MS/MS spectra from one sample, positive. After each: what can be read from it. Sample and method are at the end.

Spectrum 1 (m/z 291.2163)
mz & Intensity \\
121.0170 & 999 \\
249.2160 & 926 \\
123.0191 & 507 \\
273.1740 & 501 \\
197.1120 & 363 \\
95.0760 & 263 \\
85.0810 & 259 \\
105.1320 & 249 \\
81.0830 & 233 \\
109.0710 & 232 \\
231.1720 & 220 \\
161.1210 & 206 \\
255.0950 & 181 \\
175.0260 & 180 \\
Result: No annotation. Retention 13.5 min.

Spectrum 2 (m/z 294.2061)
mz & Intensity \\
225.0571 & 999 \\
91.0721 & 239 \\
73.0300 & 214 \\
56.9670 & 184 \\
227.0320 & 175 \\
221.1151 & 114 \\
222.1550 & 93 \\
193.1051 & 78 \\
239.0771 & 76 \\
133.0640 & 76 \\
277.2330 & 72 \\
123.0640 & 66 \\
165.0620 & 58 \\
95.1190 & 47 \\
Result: Best ion formula, uncertain: C17H28NO3+. A better scan would help confirm this. Some main peaks are unassigned, so the spectrum may be mixed. Retention 13.5 min.

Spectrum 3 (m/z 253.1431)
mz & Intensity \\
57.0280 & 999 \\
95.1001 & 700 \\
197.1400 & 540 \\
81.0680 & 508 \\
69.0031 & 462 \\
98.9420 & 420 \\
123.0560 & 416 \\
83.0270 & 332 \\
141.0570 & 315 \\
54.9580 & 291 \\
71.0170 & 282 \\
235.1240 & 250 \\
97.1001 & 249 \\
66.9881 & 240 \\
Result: Unknown. Retention 13.5 min.

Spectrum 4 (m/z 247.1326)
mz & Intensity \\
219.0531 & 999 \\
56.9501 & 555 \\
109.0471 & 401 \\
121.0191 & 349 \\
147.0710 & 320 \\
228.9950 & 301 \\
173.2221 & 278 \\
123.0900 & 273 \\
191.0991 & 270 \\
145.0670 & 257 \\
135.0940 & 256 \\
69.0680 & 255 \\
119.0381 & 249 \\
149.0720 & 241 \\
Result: Not annotated. Retention 13.5 min.

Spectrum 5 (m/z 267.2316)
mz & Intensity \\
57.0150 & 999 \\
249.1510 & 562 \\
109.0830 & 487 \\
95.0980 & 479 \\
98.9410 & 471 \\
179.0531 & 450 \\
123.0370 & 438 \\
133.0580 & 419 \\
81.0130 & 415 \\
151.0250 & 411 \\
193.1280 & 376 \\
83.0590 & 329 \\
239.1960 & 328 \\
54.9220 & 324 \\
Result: Unknown. Retention 13.5 min.

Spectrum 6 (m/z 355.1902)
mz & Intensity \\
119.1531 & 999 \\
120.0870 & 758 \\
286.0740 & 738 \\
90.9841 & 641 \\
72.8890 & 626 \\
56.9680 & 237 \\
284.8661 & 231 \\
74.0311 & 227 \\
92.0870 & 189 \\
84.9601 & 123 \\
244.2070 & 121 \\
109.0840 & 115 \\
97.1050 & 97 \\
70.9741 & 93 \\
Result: Reads as siloxane background ion. A better scan would help confirm this. Retention 13.5 min.

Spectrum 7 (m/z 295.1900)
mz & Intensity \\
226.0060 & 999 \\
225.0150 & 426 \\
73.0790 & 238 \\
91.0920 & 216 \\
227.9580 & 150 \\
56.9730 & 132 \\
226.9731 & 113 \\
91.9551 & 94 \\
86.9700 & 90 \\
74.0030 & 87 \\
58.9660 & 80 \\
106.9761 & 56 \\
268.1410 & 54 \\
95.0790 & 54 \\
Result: Best ion formula, uncertain: C17H27O4+. This ion alone may not settle the call. Some main peaks are unassigned, so the spectrum may be mixed. Retention 13.5 min.

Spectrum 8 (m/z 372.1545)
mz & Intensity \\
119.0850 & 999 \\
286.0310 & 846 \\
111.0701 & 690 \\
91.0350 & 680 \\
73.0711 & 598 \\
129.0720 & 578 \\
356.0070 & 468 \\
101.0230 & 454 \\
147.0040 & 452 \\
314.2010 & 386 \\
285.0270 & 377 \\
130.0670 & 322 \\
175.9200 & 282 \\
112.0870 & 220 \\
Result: Unknown. Retention 13.5 min.

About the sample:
Species: Homo sapiens
Instrument: Orbitrap Eclipse
Material: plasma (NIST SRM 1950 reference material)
Method: MS/MS in quadrupole linear ion trap
Dataset: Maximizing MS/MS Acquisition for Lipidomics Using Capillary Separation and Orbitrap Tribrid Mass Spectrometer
